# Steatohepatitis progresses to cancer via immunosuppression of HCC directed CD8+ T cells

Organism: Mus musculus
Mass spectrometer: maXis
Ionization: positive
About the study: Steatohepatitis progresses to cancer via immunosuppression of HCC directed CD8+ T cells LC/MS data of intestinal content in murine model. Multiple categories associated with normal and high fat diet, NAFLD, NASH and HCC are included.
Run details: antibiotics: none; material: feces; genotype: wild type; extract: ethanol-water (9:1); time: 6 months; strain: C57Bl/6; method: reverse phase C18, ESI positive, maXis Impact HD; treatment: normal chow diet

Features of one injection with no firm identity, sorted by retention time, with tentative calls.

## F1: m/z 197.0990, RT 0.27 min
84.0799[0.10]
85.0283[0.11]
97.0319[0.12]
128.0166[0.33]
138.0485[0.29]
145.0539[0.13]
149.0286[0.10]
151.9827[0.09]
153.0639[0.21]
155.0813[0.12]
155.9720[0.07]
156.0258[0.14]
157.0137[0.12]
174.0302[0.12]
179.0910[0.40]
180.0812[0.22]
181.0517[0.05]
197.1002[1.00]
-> Composition C6H14N4NaO2+; not identified further. A better scan would help confirm this.

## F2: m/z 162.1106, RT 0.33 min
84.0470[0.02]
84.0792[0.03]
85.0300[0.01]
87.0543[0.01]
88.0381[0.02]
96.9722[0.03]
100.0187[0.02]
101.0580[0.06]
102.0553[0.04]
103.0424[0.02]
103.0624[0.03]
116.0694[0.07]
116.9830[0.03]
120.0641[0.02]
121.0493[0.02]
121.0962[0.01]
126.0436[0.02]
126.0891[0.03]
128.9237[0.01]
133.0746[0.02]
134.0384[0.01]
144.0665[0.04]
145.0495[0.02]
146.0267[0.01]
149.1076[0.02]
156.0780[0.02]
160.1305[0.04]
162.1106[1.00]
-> Composition C7H16NO3+; not identified further. A better scan would help confirm this.

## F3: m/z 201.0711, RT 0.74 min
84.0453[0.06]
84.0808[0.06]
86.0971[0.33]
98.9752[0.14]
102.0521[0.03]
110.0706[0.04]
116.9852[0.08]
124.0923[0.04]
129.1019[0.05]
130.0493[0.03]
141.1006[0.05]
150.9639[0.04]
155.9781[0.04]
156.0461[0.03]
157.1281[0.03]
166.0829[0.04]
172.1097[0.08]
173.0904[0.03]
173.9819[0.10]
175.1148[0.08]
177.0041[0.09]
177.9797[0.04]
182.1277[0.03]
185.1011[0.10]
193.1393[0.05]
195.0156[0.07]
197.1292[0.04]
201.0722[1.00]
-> By mass alone: 84.0808 C5H10N+. Often a marker: 84.0808 (lysine or pipecolate immonium); isomers are possible.

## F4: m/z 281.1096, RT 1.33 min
83.0886[0.05]
104.0521[0.05] [C4H10NS+]
107.0889[0.05]
111.0470[0.04]
120.0794[1.00] [C8H10N+]
125.0412[0.04] [C7H9S+]
125.1323[0.05]
129.1008[0.09]
135.1111[0.07]
143.1096[0.05]
150.0538[0.05]
151.0552[0.05] [C9H11S+]
154.0529[0.05]
162.1369[0.05]
164.1502[0.05]
171.1340[0.05]
174.9716[0.09]
175.0715[0.06]
178.9589[0.05]
182.0322[0.05]
205.0711[0.09]
234.9898[0.05]
236.1010[0.06]
261.1534[0.05]
263.1322[0.05]
263.2484[0.07]
279.1613[0.05]
281.1065[0.19] [precursor]
-> Ion C17H17N2S+, likely [M+H]+ of C17H16N2S; structure open. (p = 0.72)

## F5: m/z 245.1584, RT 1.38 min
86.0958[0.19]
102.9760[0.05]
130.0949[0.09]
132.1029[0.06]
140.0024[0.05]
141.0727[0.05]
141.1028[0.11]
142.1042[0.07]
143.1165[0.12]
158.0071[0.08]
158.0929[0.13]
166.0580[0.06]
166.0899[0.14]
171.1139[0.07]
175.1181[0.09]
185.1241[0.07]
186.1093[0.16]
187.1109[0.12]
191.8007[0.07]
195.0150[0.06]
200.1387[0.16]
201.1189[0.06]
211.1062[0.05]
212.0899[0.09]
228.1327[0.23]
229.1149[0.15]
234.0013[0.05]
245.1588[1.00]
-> Ranked ion formulas (unconfirmed): C10H21N4O3+ (41% of fragment height). By mass alone: 86.0958 C5H12N+. Often a marker: 86.0958 (leucine or isoleucine immonium); isomers are possible.

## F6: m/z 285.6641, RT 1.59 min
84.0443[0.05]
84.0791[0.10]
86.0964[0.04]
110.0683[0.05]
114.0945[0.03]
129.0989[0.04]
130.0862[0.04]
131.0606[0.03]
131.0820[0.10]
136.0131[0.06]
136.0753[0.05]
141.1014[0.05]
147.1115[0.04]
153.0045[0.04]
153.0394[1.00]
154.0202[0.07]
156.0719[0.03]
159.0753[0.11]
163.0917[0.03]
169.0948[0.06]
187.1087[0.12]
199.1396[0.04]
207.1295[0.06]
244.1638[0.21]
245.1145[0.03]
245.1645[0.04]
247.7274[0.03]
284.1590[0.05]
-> By mass alone: 84.0791 C5H10N+, 84.0443 C4H6NO+.

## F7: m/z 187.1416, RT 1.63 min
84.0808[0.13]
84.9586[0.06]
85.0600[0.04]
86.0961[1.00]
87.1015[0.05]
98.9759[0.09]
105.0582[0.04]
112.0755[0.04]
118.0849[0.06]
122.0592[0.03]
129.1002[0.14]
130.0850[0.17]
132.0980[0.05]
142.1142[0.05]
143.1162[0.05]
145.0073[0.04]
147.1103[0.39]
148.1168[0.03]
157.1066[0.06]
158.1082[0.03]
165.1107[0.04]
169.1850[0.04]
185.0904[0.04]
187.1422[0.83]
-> By mass alone: 118.0849 C5H12NO2+.

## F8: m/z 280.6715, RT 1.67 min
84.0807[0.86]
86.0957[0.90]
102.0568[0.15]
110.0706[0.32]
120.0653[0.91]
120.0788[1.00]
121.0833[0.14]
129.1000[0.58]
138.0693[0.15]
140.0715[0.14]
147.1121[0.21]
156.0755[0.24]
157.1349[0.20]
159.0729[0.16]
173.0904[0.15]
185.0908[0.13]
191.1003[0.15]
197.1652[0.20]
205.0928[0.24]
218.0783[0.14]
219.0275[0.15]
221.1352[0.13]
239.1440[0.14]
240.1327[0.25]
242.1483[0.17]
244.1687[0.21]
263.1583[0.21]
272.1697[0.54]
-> No annotation.
